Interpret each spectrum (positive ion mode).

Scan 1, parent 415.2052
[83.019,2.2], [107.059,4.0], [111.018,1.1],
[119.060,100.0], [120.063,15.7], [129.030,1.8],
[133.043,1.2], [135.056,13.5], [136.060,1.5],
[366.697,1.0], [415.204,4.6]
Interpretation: By mass alone: 119.060 C7H7N2+. Ranked ion formulas (unconfirmed): C14H31N4O10+, score 0.14. Elutes at 5.0 min.

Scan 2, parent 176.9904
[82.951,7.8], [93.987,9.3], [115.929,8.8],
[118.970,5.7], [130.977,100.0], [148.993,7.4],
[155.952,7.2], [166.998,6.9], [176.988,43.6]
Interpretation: Reads as inorganic or metal-containing ion. Elutes at 4.4 min.

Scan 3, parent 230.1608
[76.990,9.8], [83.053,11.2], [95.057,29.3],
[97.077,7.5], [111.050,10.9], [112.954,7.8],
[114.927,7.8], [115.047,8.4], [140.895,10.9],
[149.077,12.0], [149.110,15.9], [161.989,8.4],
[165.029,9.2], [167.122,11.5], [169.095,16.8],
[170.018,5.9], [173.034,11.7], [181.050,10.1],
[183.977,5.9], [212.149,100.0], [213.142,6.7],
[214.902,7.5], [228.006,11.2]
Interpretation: Mass differences fit H2O to 212.149. By mass alone: 97.077 C5H9N2+. Elutes at 3.6 min.

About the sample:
Instrument: maXis
Sample metadata: run type: blank
Title: 20200205 FecalKit LCMS Evaluation
